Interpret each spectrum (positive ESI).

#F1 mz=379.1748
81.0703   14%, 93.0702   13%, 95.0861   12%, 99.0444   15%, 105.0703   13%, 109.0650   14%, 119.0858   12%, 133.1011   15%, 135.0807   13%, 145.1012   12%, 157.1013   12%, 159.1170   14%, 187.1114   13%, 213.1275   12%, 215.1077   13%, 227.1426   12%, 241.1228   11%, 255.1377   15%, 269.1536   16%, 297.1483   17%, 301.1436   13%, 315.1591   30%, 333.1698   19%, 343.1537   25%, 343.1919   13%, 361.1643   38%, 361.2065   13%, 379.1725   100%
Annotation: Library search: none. No confident formula. Mass differences fit CH2O2 to 333.1698, CH2O2 + H2O to 315.1591. Small ions: 159.1170 C12H15+, 157.1013 C12H13+, 145.1012 C11H13+, 135.0807 C9H11O+, 133.1011 C10H13+, 119.0858 C9H11+, 109.0650 C7H9O+, 105.0703 C8H9+, 99.0444 C5H7O2+, 95.0861 C7H11+, 93.0702 C7H9+, 81.0703 C6H9+. It comes off at 367 s.

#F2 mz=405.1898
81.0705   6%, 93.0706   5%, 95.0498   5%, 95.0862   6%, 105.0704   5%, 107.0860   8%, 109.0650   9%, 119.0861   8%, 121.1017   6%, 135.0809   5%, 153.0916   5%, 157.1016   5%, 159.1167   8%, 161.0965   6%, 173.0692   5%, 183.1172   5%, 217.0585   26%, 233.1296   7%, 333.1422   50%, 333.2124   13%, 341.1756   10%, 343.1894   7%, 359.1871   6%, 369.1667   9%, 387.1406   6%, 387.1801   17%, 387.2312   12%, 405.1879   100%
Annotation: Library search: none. No confident formula. Mass differences fit H2O to 387.1801, CH2O2 + H2O to 341.1756. Small ions: 159.1167 C12H15+, 157.1016 C12H13+, 153.0916 C9H13O2+, 135.0809 C9H11O+, 121.1017 C9H13+, 119.0861 C9H11+, 109.0650 C7H9O+, 107.0860 C8H11+, 105.0704 C8H9+, 95.0862 C7H11+, 95.0498 C6H7O+, 93.0706 C7H9+, 81.0705 C6H9+. It comes off at 372 s.

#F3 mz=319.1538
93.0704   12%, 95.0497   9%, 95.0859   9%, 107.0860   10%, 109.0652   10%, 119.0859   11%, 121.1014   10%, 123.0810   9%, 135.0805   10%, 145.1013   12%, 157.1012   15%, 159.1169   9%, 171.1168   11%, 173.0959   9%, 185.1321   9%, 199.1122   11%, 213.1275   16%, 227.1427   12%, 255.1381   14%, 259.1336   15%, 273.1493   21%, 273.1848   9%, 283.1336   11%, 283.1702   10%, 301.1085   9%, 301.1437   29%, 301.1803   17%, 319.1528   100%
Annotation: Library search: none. No confident formula. Mass differences fit H2O to 301.1437, CH2O2 to 273.1493, C2H4O2 to 259.1336, C6H10O5 to 157.1012. Small ions: 171.1168 C13H15+, 159.1169 C12H15+, 157.1012 C12H13+, 145.1013 C11H13+, 135.0805 C9H11O+, 123.0810 C8H11O+, 121.1014 C9H13+, 119.0859 C9H11+, 109.0652 C7H9O+, 107.0860 C8H11+, 95.0859 C7H11+, 95.0497 C6H7O+, 93.0704 C7H9+. It comes off at 380 s.

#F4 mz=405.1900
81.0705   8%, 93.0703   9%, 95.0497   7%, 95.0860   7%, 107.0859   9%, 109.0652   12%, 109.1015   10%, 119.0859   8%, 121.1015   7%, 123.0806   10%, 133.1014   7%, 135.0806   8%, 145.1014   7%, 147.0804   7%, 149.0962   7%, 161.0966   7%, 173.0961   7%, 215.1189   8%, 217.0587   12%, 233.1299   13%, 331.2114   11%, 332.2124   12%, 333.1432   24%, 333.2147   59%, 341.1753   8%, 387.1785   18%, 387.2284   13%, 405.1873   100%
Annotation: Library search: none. No confident formula. Mass differences fit CH2O2 + H2O to 341.1753. Small ions: 149.0962 C10H13O+, 145.1014 C11H13+, 135.0806 C9H11O+, 133.1014 C10H13+, 123.0806 C8H11O+, 121.1015 C9H13+, 119.0859 C9H11+, 109.1015 C8H13+, 109.0652 C7H9O+, 107.0859 C8H11+, 95.0860 C7H11+, 95.0497 C6H7O+, 93.0703 C7H9+, 81.0705 C6H9+. It comes off at 380 s.

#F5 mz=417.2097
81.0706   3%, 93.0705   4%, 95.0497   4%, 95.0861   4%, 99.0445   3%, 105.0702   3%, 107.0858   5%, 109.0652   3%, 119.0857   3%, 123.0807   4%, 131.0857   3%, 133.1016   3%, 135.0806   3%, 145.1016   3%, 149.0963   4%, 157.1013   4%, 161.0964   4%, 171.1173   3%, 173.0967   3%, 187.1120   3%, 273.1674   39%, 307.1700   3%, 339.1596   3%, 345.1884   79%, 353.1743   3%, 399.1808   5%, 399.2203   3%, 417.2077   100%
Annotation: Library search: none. Formula candidates: C24H33O4S+, score 0.55. Assuming C24H33O4S+: assigned ions: 345.1884 C21H29O2S+, 273.1674 C18H25S+, 161.0964 C11H13O+, 157.1013 C12H13+, 149.0963 C10H13O+, 145.1016 C11H13+, 135.0806 C9H11O+, 133.1016 C10H13+, 123.0807 C8H11O+, 109.0652 C7H9O+, 107.0858 C8H11+, 99.0445 C5H7O2+, 95.0861 C7H11+, 95.0497 C6H7O+, 93.0705 C7H9+, 81.0706 C6H9+. It comes off at 383 s.

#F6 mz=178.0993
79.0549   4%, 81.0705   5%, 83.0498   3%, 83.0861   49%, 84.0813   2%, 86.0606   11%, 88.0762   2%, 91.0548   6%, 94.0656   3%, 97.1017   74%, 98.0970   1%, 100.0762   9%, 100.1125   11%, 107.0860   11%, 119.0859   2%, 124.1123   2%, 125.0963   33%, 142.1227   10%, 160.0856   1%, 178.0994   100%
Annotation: Tentatively 8-chlorooctanamide, NC(=O)CCCCCCCCl (C8H16ClNO, [M+H]+). Class: Fatty Acyls. It comes off at 384 s.
Ranked candidates for C8H16ClNO [M+H]+: 8-chlorooctanamide, NC(=O)CCCCCCCCl 0.64; not listed 0.36
Fragment ions: 79.0549: C6H7+ (loss of C2H10ClNO); 81.0705: C6H9+ (loss of C2H8ClNO); 83.0861: C6H11+ (loss of C2H6ClNO); 86.0606: C4H8NO+ (loss of C4H9Cl); 97.1017: C7H13+ (loss of CH4ClNO); 100.0762: C5H10NO+ (loss of C3H7Cl); 100.1125: C6H14N+ (loss of C2H3ClO); 142.1227: C8H16NO+ (loss of HCl); 178.0994: C8H17ClNO+ precursor

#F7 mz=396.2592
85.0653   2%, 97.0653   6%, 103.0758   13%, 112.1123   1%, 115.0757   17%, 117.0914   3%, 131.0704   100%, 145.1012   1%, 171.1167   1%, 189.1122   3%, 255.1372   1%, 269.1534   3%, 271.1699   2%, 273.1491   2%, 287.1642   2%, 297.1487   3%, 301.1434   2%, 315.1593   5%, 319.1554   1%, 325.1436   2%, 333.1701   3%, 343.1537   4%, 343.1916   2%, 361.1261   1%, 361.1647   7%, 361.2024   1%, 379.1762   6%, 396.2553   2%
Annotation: Ion formula probably C18H38NO8+. It comes off at 385 s.
Fragment ions: 97.0653: C6H9O+; 103.0758: C5H11O2+; 115.0757: C6H11O2+; 131.0704: C6H11O3+

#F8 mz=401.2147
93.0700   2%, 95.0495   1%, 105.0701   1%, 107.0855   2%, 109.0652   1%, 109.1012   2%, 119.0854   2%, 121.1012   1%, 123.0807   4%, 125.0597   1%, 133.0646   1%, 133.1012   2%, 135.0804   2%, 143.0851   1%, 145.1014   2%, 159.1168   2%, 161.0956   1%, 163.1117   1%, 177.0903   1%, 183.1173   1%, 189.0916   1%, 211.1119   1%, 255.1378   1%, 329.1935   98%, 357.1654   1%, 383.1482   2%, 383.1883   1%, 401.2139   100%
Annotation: Ion formula probably C18H34NaO8+. It comes off at 385 s.
Ranked candidates for C18H34O8 [M+Na]+: CCCCCCC(=O)OCCOCCOCCOCCOCCC(=O)O 0.23; C=CC(=O)OCCOCCOCCOCCOCCOCCOCCC 0.05; not listed 0.72
Fragment ions: 329.1935: C15H30NaO6+ (loss of C3H4O2); 401.2139: C18H34NaO8+ precursor

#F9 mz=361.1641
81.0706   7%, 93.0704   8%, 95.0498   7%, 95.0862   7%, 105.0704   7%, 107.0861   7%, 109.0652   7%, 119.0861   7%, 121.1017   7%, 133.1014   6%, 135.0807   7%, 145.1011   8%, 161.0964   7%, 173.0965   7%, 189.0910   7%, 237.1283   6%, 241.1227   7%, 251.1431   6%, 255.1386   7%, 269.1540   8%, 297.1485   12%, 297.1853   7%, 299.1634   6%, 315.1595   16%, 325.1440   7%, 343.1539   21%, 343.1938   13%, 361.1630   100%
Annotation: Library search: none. No confident formula. Mass differences fit H2O to 343.1539, 2 H2O to 325.1440, CH2O2 to 315.1595, CH2O2 + H2O to 297.1485. Small ions: 145.1011 C11H13+, 135.0807 C9H11O+, 133.1014 C10H13+, 121.1017 C9H13+, 119.0861 C9H11+, 109.0652 C7H9O+, 107.0861 C8H11+, 105.0704 C8H9+, 95.0862 C7H11+, 95.0498 C6H7O+, 93.0704 C7H9+, 81.0706 C6H9+. It comes off at 386 s.

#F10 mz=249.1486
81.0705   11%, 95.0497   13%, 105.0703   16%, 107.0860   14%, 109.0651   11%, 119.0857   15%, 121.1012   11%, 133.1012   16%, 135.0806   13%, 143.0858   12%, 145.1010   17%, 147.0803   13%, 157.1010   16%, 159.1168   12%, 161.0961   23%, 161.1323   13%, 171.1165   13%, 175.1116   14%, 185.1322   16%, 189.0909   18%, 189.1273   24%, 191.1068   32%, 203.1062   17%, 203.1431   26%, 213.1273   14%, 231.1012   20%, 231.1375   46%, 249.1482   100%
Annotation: Likely formula C15H20O3 ([M+H]+, ion C15H21O3+). Class: Prenol lipids. It comes off at 389 s.
Fragment ions: 81.0705: C6H9+; 95.0497: C6H7O+; 105.0703: C8H9+; 107.0860: C8H11+; 109.0651: C7H9O+; 119.0857: C9H11+; 121.1012: C9H13+; 133.1012: C10H13+; 135.0806: C9H11O+; 143.0858: C11H11+; 145.1010: C11H13+; 147.0803: C10H11O+; 157.1010: C12H13+ (loss of C3H8O3); 159.1168: C12H15+ (loss of C3H6O3); 161.0961: C11H13O+ (loss of C4H8O2); 161.1323: C12H17+ (loss of C3H4O3); 171.1165: C13H15+ (loss of C2H6O3); 175.1116: C12H15O+ (loss of C3H6O2); 185.1322: C14H17+ (loss of CH2O2 + H2O); 189.0909: C12H13O2+ (loss of C3H8O); 189.1273: C13H17O+ (loss of C2H4O2); 191.1068: C12H15O2+ (loss of C3H6O); 203.1431: C14H19O+ (loss of CH2O2); 213.1273: C15H17O+ (loss of 2 H2O); 249.1482: C15H21O3+ precursor

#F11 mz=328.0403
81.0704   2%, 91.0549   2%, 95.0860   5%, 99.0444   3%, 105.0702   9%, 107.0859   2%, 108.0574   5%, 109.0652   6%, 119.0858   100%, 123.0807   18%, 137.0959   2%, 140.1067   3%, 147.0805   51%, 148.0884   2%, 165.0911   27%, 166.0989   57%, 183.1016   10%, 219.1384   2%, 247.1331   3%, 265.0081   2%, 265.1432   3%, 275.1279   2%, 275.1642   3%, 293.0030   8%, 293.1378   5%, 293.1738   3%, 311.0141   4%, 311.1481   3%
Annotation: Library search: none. Formula candidates: C14H15ClNO4S+, score 0.12. Small ions: 123.0807 C8H11O+, 119.0858 C9H11+, 109.0652 C7H9O+, 105.0702 C8H9+. It comes off at 391 s.

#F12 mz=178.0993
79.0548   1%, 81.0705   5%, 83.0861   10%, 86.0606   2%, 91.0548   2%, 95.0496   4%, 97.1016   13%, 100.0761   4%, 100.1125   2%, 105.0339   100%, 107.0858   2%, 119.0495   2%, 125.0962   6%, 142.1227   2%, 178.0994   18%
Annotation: Tentatively 8-chlorooctanamide, NC(=O)CCCCCCCCl (C8H16ClNO, [M+H]+). It comes off at 397 s.
Ranked candidates for C8H16ClNO [M+H]+: 8-chlorooctanamide, NC(=O)CCCCCCCCl 0.57; not listed 0.43
Fragment ions: 81.0705: C6H9+ (loss of C2H8ClNO); 83.0861: C6H11+ (loss of C2H6ClNO); 97.1016: C7H13+ (loss of CH4ClNO); 178.0994: C8H17ClNO+ precursor

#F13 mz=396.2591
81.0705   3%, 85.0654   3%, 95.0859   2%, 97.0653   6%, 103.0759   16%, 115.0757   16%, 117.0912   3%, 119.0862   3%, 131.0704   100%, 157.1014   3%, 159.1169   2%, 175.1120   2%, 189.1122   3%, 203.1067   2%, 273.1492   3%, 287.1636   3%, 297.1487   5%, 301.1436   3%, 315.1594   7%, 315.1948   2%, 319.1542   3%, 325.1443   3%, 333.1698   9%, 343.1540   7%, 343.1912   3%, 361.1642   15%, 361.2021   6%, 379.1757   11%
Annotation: Ion formula probably C18H38NO8+. It comes off at 397 s.
Fragment ions: 97.0653: C6H9O+; 103.0759: C5H11O2+; 115.0757: C6H11O2+; 131.0704: C6H11O3+

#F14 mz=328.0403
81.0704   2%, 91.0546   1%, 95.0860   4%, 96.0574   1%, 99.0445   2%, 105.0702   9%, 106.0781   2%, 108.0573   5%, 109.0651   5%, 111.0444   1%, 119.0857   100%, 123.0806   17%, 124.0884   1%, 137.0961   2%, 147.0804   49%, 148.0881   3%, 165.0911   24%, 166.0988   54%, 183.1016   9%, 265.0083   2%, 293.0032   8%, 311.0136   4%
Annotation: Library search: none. Formula candidates: C14H15ClNO4S+, score 0.13. Small ions: 123.0806 C8H11O+, 119.0857 C9H11+, 105.0702 C8H9+. It comes off at 399 s.

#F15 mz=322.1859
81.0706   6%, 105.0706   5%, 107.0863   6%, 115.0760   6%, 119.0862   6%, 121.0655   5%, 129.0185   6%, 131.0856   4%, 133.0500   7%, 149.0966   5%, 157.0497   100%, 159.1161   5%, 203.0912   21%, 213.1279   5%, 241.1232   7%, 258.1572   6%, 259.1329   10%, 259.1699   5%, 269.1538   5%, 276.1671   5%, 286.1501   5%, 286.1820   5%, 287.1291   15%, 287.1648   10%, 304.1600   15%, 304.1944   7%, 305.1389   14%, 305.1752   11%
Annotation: Likely formula C14H24O7 ([M+NH4]+, ion C14H28NO7+). It comes off at 400 s.
Fragment ions: 81.0706: C6H9+; 105.0706: C8H9+; 107.0863: C8H11+; 115.0760: C6H11O2+; 119.0862: C9H11+; 121.0655: C8H9O+; 129.0185: C5H5O4+; 131.0856: C10H11+; 133.0500: C5H9O4+; 149.0966: C10H13O+; 157.0497: C7H9O4+; 203.0912: C9H15O5+

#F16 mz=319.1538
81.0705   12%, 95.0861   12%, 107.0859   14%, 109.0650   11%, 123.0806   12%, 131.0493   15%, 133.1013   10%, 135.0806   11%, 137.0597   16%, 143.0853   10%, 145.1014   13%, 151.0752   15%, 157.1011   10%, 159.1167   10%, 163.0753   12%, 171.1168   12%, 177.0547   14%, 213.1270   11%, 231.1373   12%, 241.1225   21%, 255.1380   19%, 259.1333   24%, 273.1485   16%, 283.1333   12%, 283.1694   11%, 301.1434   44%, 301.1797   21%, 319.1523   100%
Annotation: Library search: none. No confident formula. Mass differences fit H2O to 301.1434, CH2O2 to 273.1485, C2H4O2 to 259.1333, CH2O2 + H2O to 255.1380. Small ions: 171.1168 C13H15+, 159.1167 C12H15+, 157.1011 C12H13+, 145.1014 C11H13+, 135.0806 C9H11O+, 133.1013 C10H13+, 123.0806 C8H11O+, 109.0650 C7H9O+, 107.0859 C8H11+, 95.0861 C7H11+, 81.0705 C6H9+. It comes off at 403 s.

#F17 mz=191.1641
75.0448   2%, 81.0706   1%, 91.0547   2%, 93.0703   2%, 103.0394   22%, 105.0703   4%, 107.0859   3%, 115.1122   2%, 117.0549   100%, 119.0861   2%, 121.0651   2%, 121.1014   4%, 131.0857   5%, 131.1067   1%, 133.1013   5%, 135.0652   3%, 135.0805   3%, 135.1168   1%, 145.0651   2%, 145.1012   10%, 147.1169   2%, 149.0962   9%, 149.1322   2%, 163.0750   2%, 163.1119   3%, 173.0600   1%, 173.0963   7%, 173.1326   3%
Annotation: Ion formula probably C10H23O3+. This spectrum alone may not be enough to confirm it. Much of the strong signal is not assigned to this ion. It comes off at 404 s.

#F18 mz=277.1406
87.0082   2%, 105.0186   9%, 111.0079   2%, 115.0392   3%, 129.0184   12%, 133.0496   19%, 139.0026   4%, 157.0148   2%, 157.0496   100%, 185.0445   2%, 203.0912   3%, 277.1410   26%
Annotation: Ion formula probably C14H22NaO4+. This scan alone may not settle the call. It comes off at 404 s.
Fragment ions: 105.0186: C3H5O4+; 129.0184: C5H5O4+; 133.0496: C5H9O4+; 157.0496: C7H9O4+; 277.1410: C14H22NaO4+ precursor

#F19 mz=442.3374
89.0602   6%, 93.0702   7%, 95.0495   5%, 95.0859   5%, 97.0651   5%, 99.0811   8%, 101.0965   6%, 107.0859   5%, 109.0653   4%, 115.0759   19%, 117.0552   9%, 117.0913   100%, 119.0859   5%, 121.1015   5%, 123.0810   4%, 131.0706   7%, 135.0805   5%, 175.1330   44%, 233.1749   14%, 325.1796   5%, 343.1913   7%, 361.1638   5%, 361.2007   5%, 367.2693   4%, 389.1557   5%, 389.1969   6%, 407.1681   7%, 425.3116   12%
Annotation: Likely PPG (7), CC(O)COC(C)COC(C)COC(C)COC(C)COC(C)COC(C)CO (C21H44O8, [M+NH4]+). Class: Organooxygen compounds. It comes off at 405 s.
Ranked candidates for C21H44O8 [M+NH4]+: PPG (7), CC(O)COC(C)COC(C)COC(C)COC(C)COC(C)COC(C)CO 0.71; CC(O)COCC(C)OCC(C)OCC(C)OCC(C)OCC(C)OCC(C)O 0.04; not listed 0.25
Fragment ions: 89.0602: C4H9O2+; 93.0702: C7H9+; 95.0495: C6H7O+; 95.0859: C7H11+; 97.0651: C6H9O+; 99.0811: C6H11O+; 101.0965: C6H13O+; 107.0859: C8H11+; 109.0653: C7H9O+; 115.0759: C6H11O2+; 117.0552: C5H9O3+; 117.0913: C6H13O2+; 119.0859: C9H11+; 121.1015: C9H13+; 123.0810: C8H11O+; 131.0706: C6H11O3+; 135.0805: C9H11O+; 175.1330: C9H19O3+; 233.1749: C12H25O4+; 367.2693: C18H39O7+ (loss of C3H9NO); 425.3116: C21H45O8+ (loss of NH3)

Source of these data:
Source given for the study: environmental samples
Mass spectrometer: Q Exactive
Preparation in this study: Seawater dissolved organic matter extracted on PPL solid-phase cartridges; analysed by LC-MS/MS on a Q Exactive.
Run details: setting: coastal survey (SMART); extract: PPL solid phase extraction; material: seawater dissolved organic matter (PPL extract)
Data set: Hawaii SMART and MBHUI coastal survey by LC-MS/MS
